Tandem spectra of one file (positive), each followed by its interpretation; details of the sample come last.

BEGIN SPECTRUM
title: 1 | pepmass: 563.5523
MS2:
282.2791 100.0 C18H36NO+
247.2418 33.6 C18H31+
265.2518 31.3 C18H33O+
283.2816 21.7
135.1171 14.6 C10H15+
149.1327 11.6 C11H17+
97.1022 9.1 C7H13+
111.1179 8.6 C8H15+
163.1478 8.2 C12H19+
114.0912 8.1 C6H12NO+
128.1067 7.5 C7H14NO+
109.1017 7.1 C8H13+
121.1015 6.9 C9H13+
111.0813 6.9 C7H11O+
266.2554 6.7
177.1631 6.3 C13H21+
139.1113 5.8 C9H15O+
248.2456 5.8
156.1385 5.7 C9H18NO+
184.1694 5.5 C11H22NO+
191.1790 5.3 C14H23+
142.1229 5.2 C8H16NO+
95.0867 5.1 C7H11+
107.0865 4.7 C8H11+
198.1838 4.5 C12H24NO+
100.0767 4.4 C5H10NO+
125.0960 4.3 C8H13O+
97.0655 4.0 C6H9O+
END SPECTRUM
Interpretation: Composition C36H71N2O2+; not identified further. A better scan would help confirm this. tR 7.9 min.

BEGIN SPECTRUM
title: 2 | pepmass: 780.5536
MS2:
780.5533 100.0 C42H80NNaO8P+ (precursor)
146.9816 98.1 C2H5NaO4P+
597.4866 97.8
721.4795 76.5 C39H71NaO8P+
575.5042 45.6
598.4899 37.1
184.0731 32.4
722.4834 31.0
576.5082 15.8
599.4954 8.5
164.9919 8.3 C2H7NaO5P+
723.4879 7.6
465.2386 7.5 C23H39NaO6P+
577.5133 4.1
86.0976 4.0 C5H12N+
239.2366 3.6
END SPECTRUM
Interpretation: Likely formula C42H80NO8P ([M+Na]+, ion C42H80NNaO8P+). Class: Glycerophospholipids. tR 7.9 min.

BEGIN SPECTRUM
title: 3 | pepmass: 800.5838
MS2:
184.0728 100.0 C5H15NO4P+
621.4872 12.6
502.3300 12.5 C26H49NO6P+
146.9822 6.4
745.4805 6.3
185.0767 6.1
599.5048 4.9 C39H67O4+
798.5638 4.3
800.5835 3.5 C44H83NO9P+ (precursor)
503.3317 3.1
END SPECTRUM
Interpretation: Best ion formula, uncertain: C44H83NO9P+. A better scan would help confirm this. tR 8.1 min.

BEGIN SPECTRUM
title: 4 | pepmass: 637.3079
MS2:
581.2446 100.0 C29H43O8P2+
393.0871 44.4 C15H23O8P2+
525.1818 44.2 C25H35O8P2+
337.0249 40.4
582.2491 31.7
637.3087 25.5 C33H51O8P2+ (precursor)
526.1848 13.0
147.1171 9.1 C11H15+
469.1195 8.8 C21H27O8P2+
583.2516 6.9
394.0896 6.4
239.0473 6.2
338.0276 5.0
END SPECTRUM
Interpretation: Best ion formula, uncertain: C33H51O8P2+. tR 8.1 min.

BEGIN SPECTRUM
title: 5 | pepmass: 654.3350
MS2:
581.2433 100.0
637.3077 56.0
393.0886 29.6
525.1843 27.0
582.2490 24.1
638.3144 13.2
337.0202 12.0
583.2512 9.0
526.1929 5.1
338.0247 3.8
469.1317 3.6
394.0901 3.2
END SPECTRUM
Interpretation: Precursor loses NH3 to 637.3077. Ranked ion formulas (unconfirmed): C35H48N3O9+ 0.11. tR 8.1 min.

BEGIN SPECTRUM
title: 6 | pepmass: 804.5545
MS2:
146.9818 100.0 C2H5NaO4P+
621.4876 63.1
184.0731 61.2
804.5541 52.6 C44H80NNaO8P+ (precursor)
745.4798 42.6 C41H71NaO8P+
625.5180 41.1
749.5134 31.9
622.4913 24.9
599.5046 23.6
623.5011 21.0
746.4842 19.7
603.5361 18.1
747.4933 15.5 C41H73NaO8P+
465.2386 9.8
600.5063 8.7
601.5187 8.5
164.9920 8.1 C2H7NaO5P+
624.5050 4.7
502.3322 4.3
185.0764 3.9
263.2373 3.7
86.0979 3.5
748.4979 3.4
END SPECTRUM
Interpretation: Likely formula C44H80NO8P ([M+Na]+, ion C44H80NNaO8P+). Class: Glycerophospholipids. tR 8.2 min.

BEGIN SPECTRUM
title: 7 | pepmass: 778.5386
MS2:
184.0731 100.0 C5H15NO4P+
597.4874 15.9
146.9819 15.6
721.4812 9.8 C41H70O8P+
575.5074 6.1 C37H67O4+
598.4922 3.7
722.4852 3.5
END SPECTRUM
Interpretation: Likely formula C44H76NO8P ([M+H]+, ion C44H77NO8P+). tR 8.4 min.

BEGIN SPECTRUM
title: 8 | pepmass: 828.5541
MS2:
184.0734 100.0
645.4877 74.9
828.5567 47.0 C46H80NNaO8P+ (precursor)
769.4819 45.1 C43H71NaO8P+
146.9811 31.8 C2H5NaO4P+
646.4930 26.5
770.4843 18.2
623.5093 12.7
624.5084 9.2
647.4928 7.3
185.0756 7.1
771.4874 5.4
502.3263 5.4
86.0974 3.5
END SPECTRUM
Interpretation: Best ion formula, uncertain: C46H80NNaO8P+. Class: Glycerophospholipids. tR 8.4 min.

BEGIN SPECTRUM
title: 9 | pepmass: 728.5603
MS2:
184.0730 100.0 C5H15NO4P+
337.2735 78.6 C21H37O3+
685.2340 61.3
686.2357 31.8
684.2421 21.3
392.2928 17.9
338.2762 16.1
669.1979 12.8
264.2686 10.3 C18H34N+
687.2445 9.4
307.2974 8.3 C21H39O+
339.2886 7.6 C21H39O3+
393.2939 7.2
294.3178 5.8 C20H40N+
587.5345 5.7
245.2262 5.7 C18H29+
263.2279 4.3
588.5389 4.2 C38H70NO3+
683.2363 3.9
670.2028 3.5
95.0892 3.5
109.1013 3.2
END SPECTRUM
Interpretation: Best ion formula, uncertain: C41H79NO7P+. Class: Glycerophospholipids. tR 9.1 min.

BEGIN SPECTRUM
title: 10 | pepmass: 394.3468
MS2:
394.3471 100.0 C28H44N+ (precursor)
134.0970 12.9 C9H12N+
323.2621 4.6
322.2512 1.7 C23H32N+
100.0241 1.1
355.2550 0.9
135.0957 0.9
282.2233 0.9 C20H28N+
133.0931 0.8
109.0367 0.7
324.2677 0.7
354.8442 0.7
154.9828 0.7
124.9965 0.6
214.9998 0.6
335.1479 0.5
264.2643 0.5
END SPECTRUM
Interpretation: [M+H]+ of C28H43N; best candidate, uncertain: DODPA, CC(C)(C)CC(C)(C)c1ccc(Nc2ccc(C(C)(C)CC(C)(C)C)cc2)cc1. Class: Benzene and substituted derivatives. A better scan would help confirm this. tR 9.7 min.
Structure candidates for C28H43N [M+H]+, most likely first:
  DODPA, CC(C)(C)CC(C)(C)c1ccc(Nc2ccc(C(C)(C)CC(C)(C)C)cc2)cc1, p=0.51
  CCCCCC(C)(C)c1ccc(Nc2ccc(C(C)(C)CCCCC)cc2)cc1, p=0.07
  CCCC(C)C(C)(C)c1ccc(Nc2ccc(C(C)(C)C(C)CCC)cc2)cc1, p=0.04
  CCC(C)(C)C(C)(C)c1ccc(Nc2ccc(C(C)(C)C(C)(C)CC)cc2)cc1, p=0.03
  something else, p=0.35

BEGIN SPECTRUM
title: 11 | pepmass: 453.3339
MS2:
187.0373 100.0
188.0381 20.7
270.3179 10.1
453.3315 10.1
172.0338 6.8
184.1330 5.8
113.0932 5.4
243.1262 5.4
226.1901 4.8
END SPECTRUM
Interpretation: Best ion formula, uncertain: C28H46NaO3+. tR 9.9 min.
Structure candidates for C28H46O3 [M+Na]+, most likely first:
  Cc1c(O)cc2c(c1C=O)OC(C)(CCCC(C)CCCC(C)CCCC(C)C)CC2, p=0.11
  Cc1cc(O)c(C=O)c2c1OC(C)(CCCC(C)CCCC(C)CCCC(C)C)CC2, p=0.10
  CC(=O)c1c(O)ccc2c1OC(C)(CCCC(C)CCCC(C)CCCC(C)C)CC2, p=0.06
  CC(=O)c1cc2c(cc1O)OC(C)(CCCC(C)CCCC(C)CCCC(C)C)CC2, p=0.04
  something else, p=0.69

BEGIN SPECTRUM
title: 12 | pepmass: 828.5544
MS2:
645.4849 100.0
146.9806 96.0 C2H5NaO4P+
184.0727 69.2
828.5497 67.1 C46H80NNaO8P+ (precursor)
647.4985 60.5
769.4843 52.3 C43H71NaO8P+
771.4922 37.4 C43H73NaO8P+
646.4908 36.1
770.4857 28.3
648.5057 23.8
649.5107 16.9
625.5176 13.5
164.9919 12.1 C2H7NaO5P+
623.5058 11.2
772.5018 10.8
489.2305 10.2
773.5082 8.9
305.9825 8.1
185.0731 6.5
86.0967 5.9 C5H12N+
502.3345 5.8
176.1534 5.4
184.0364 5.2
627.5325 4.7
147.0793 4.5
624.5077 3.8
241.2034 3.8
527.3340 3.8
END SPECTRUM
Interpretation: Likely formula C46H80NO8P ([M+Na]+, ion C46H80NNaO8P+). Class: Glycerophospholipids. tR 10.0 min.

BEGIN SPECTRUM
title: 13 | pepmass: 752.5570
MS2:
361.2724 100.0 C23H37O3+
184.0721 90.3 C5H15NO4P+
362.2733 43.4
211.1318 40.5 C12H19O3+
392.2896 33.1 C20H43NO4P+
387.2859 31.8
695.4683 29.9
307.2991 28.0 C21H39O+
613.5239 24.9 C40H69O4+
752.5467 19.2
294.3157 18.3 C20H40N+
569.4543 16.3
693.4505 15.3
146.9813 14.9
363.2836 14.9
119.0869 14.5 C9H11+
466.3301 13.9 C23H49NO6P+
388.2929 12.8
609.5307 12.5
610.5303 12.5 C37H73NO3P+
187.1467 11.8 C14H19+
571.4689 11.4
93.0697 11.3 C7H9+
279.2672 10.8 C19H35O+
364.2645 10.2
129.0723 9.6
330.2802 9.6 C22H36NO+
93.1298 9.5
END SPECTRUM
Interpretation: Best ion formula, uncertain: C43H79NO7P+. tR 10.0 min.

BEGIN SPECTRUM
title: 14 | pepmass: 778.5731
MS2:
184.0728 100.0 C5H15NO4P+
146.9804 11.0
637.5606 9.5 C43H73O3+
599.4977 7.4
723.4990 5.2
597.4927 4.8
638.5525 4.7
185.0760 4.3
124.9998 4.0 C2H6O4P+
END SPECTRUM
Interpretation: Best ion formula, uncertain: C45H81NO7P+. tR 10.0 min.

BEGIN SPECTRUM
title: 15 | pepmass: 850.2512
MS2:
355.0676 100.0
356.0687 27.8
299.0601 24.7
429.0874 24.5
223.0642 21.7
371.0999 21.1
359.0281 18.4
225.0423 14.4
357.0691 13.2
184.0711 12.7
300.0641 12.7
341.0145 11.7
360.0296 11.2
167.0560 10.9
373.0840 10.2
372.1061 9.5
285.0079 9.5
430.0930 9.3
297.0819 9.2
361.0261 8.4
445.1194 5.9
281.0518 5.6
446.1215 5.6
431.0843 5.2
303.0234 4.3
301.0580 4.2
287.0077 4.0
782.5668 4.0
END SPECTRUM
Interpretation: Reads as siloxane background ion. tR 10.1 min.

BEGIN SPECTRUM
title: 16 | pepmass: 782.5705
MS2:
184.0730 100.0 C5H15NO4P+
146.9824 13.7 C4H4O4P+
780.5536 12.1
597.4885 9.7
721.4800 6.7
782.5646 6.1 C44H81NO8P+ (precursor)
575.5070 4.5 C37H67O4+
185.0761 4.1
598.4921 3.7
723.4968 3.2
577.5221 3.2
722.4835 3.1
END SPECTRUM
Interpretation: Best ion formula, uncertain: C44H81NO8P+. Class: Glycerophospholipids. tR 10.3 min.

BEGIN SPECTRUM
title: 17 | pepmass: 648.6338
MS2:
264.2687 100.0 C18H34N+
282.2785 17.1 C18H36NO+
265.2757 13.7
252.2699 9.8 C17H34N+
630.6147 4.5 C42H80NO2+
283.2823 3.0
END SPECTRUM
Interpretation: A weak lead: Cer 42:2;O2, C42H81NO3, [M+H]+. tR 10.5 min.

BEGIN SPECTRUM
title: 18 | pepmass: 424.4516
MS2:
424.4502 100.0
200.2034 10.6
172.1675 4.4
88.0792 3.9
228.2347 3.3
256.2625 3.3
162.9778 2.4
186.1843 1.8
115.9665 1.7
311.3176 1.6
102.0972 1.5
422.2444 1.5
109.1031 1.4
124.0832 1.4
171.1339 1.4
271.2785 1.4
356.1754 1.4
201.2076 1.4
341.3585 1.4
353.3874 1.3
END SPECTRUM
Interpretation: Likely formula C28H57NO ([M+H]+, ion C28H58NO+). tR 10.5 min.

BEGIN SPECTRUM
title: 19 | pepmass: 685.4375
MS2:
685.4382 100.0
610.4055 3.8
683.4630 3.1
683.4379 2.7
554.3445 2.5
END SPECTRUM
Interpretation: Best ion formula, uncertain: C42H63NaO4P+. This ion alone may not settle the call. tR 10.7 min.

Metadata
Species: Mus musculus
Acquired on: impact
Study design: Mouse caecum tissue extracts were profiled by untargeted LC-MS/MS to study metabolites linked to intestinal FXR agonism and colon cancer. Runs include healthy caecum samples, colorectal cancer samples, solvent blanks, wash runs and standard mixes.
Health: colorectal cancer
Material: caecum tissue
Extract: methanol-water (1:1)
Method: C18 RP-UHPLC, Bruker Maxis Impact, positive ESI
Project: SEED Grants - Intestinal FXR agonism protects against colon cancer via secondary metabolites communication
